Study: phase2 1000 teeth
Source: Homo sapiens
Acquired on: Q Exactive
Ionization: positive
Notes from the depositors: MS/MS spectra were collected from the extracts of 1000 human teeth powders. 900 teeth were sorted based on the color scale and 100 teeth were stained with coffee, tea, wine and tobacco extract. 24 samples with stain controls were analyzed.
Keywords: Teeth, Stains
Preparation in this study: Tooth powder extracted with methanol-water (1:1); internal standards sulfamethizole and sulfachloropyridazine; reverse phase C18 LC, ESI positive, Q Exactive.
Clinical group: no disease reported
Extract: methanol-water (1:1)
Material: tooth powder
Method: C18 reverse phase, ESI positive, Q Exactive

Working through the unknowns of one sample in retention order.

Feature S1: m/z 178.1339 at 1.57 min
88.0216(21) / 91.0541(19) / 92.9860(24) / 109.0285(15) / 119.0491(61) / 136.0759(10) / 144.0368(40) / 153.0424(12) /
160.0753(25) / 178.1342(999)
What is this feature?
Ion formula probably C10H16N3+. Another ion of the same compound would help confirm this.

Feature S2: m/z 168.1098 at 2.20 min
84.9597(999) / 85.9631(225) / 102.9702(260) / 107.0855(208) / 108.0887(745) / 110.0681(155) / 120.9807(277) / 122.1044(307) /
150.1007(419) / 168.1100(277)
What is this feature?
Composition C10H15O2+; not identified further. What was isolated is the M+1 isotope of that ion.

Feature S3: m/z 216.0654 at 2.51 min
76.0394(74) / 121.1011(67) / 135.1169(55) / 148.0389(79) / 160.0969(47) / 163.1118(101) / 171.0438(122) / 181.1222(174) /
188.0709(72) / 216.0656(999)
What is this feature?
Ion formula probably C12H10NO3+.

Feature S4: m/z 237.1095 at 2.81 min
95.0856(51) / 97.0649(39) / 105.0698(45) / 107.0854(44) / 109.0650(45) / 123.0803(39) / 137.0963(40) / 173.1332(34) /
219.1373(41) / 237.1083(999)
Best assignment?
Tentatively the lipid FA 11:2;O2 (C11H18O4, [M+Na]+). Another ion of the same compound would help confirm this. (p = 0.56).
Peaks: m/z 237.1083 C11H18NaO4+ (precursor); m/z 137.0963 C9H13O+; m/z 123.0803 C8H11O+; m/z 109.0650 C7H9O+; m/z 107.0854 C8H11+; m/z 105.0698 C8H9+; m/z 97.0649 C6H9O+; m/z 95.0856 C7H11+

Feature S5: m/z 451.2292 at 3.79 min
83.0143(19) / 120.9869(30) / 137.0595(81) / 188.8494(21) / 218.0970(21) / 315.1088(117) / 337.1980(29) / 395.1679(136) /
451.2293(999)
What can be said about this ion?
Ion formula probably C22H36NaO8+. (p = 0.68).
Peaks: m/z 451.2293 C22H36NaO8+ (precursor); m/z 395.1679 C18H28NaO8+; m/z 337.1980 C17H30NaO5+; m/z 315.1088 C14H19O8+; m/z 137.0595 C8H9O2+

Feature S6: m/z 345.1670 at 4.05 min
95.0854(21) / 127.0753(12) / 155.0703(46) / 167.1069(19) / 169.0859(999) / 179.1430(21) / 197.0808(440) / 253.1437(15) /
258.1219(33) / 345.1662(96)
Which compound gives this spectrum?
Tentative formulas, best first: C13H30O8P+ (score 0.33, explains 92%); C18H26NaO5+ (score 0.13, explains 96%).

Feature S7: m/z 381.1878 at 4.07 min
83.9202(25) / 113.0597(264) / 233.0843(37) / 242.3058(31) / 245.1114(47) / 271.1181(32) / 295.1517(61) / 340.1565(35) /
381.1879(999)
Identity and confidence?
Ion formula probably C18H30NaO7+. (p = 0.71).
Peaks: m/z 381.1879 C18H30NaO7+ (precursor); m/z 295.1517 C14H24NaO5+; m/z 271.1181 C13H19O6+; m/z 113.0597 C6H9O2+

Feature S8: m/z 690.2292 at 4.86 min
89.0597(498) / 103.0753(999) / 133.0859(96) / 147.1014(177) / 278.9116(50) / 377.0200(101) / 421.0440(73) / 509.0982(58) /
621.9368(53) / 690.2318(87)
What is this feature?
Small ions: 147.1014 C7H15O3+, 133.0859 C6H13O3+, 103.0753 C5H11O2+, 89.0597 C4H9O2+. Possible markers: 89.0597 (polyethylene glycol unit).

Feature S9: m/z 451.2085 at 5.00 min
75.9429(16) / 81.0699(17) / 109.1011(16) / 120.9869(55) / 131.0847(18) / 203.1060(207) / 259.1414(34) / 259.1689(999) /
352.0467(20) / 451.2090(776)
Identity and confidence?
Likely formula C25H32O6 ([M+Na]+, ion C25H32NaO6+). Class: Benzene and substituted derivatives. Another ion of the same compound would help confirm this. (p = 0.89).
Peaks: m/z 451.2090 C25H32NaO6+ (precursor); m/z 259.1689 C17H23O2+; m/z 203.1060 C13H15O2+

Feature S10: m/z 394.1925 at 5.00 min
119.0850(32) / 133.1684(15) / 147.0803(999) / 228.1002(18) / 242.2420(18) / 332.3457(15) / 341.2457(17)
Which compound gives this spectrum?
Tentative formulas, best first: C25H29ClNO+ (score 0.26, explains 65%).
